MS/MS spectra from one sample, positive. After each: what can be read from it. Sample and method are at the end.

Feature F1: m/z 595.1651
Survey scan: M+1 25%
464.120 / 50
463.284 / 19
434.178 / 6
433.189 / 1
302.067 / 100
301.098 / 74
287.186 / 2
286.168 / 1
Best ion formula, uncertain: C27H31O15+. This scan alone may not settle the call. It comes off at 46.7 min. Energy setting: 35.

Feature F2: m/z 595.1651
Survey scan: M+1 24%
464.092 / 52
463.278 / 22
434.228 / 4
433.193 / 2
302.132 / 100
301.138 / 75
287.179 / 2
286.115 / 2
Composition C27H31O15+; not identified further. This scan alone may not settle the call. It comes off at 46.7 min. Energy setting: 35.

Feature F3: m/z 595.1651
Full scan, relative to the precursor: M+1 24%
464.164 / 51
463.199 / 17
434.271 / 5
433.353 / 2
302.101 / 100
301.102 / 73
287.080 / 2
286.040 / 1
Best ion formula, uncertain: C27H31O15+. This scan alone may not settle the call. It comes off at 46.8 min. Energy setting: 35.

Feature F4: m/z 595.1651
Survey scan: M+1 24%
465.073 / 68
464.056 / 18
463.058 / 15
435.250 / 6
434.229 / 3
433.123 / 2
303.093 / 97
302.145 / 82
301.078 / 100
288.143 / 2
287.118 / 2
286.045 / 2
Composition C27H31O15+; not identified further. This scan alone may not settle the call. It comes off at 46.8 min. Energy setting: 35.

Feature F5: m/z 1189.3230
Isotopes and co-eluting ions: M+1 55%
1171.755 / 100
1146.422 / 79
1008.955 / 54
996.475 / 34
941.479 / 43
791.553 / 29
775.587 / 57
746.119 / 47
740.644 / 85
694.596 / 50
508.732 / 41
Best ion formula, uncertain: C54H61O30+. This scan alone may not settle the call. Much of the strong signal is not assigned to this ion. It comes off at 46.8 min. Energy setting: 35.

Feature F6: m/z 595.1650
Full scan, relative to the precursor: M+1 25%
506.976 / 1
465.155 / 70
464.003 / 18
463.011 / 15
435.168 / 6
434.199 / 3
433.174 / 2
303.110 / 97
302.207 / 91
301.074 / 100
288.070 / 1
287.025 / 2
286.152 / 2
Best ion formula, uncertain: C27H31O15+. This scan alone may not settle the call. It comes off at 46.8 min. Energy setting: 35.

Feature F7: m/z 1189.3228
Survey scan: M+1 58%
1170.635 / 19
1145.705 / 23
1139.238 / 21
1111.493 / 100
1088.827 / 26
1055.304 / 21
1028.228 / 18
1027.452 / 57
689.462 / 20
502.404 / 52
Best ion formula, uncertain: C54H61O30+. This scan alone may not settle the call. Much of the strong signal is not assigned to this ion. It comes off at 46.8 min. Energy setting: 35.

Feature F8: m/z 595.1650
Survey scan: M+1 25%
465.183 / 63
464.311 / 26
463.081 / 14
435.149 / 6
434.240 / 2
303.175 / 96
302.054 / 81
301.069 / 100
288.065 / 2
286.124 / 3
Best ion formula, uncertain: C27H31O15+. It comes off at 46.8 min. Energy setting: 35.

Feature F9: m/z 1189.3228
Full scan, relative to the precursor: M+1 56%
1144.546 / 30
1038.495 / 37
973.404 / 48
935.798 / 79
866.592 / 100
Best ion formula, uncertain: C54H61O30+. This scan alone may not settle the call. Much of the strong signal is not assigned to this ion. It comes off at 46.9 min. Energy setting: 35.

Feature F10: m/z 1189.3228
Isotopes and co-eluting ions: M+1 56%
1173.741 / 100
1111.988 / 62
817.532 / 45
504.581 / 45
Best ion formula, uncertain: C54H61O30+. Much of the strong signal is not assigned to this ion. It comes off at 46.9 min. Energy setting: 35.

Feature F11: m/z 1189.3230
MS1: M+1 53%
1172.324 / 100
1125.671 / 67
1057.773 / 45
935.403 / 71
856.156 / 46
Best ion formula, uncertain: C54H61O30+. This scan alone may not settle the call. Much of the strong signal is not assigned to this ion. It comes off at 46.9 min. Energy setting: 35.

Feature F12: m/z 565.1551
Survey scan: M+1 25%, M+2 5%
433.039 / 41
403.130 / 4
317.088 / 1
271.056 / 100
Best ion formula, uncertain: C26H29O14+. This scan alone may not settle the call. It comes off at 47.0 min. Energy setting: 35.

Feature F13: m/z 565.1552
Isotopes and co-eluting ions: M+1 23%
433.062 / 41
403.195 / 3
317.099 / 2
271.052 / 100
Composition C26H29O14+; not identified further. This scan alone may not settle the call. It comes off at 47.0 min. Energy setting: 35.

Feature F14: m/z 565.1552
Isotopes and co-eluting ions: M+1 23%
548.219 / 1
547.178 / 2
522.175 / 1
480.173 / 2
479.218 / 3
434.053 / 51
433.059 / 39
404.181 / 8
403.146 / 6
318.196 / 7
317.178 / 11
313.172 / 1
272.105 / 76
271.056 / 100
Best ion formula, uncertain: C26H29O14+. This scan alone may not settle the call. It comes off at 47.0 min. Energy setting: 35.

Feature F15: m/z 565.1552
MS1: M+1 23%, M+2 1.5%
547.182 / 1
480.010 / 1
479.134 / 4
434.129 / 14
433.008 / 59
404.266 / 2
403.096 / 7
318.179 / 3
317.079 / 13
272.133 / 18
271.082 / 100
Composition C26H29O14+; not identified further. This scan alone may not settle the call. Much of the strong signal is not assigned to this ion. It comes off at 47.0 min. Energy setting: 35.

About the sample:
Listed for the study as a whole: Petroselinum crispum, blank sample
Mass spectrometer: LTQ-FT (Thermo Fisher Scientific)
Sample metadata: tissue: shoot; cultivar: Paramount; organism: Petroselinum crispum; treatment: greenhouse grown, 34S labeled
Dataset: LC-MS analysis of parsley
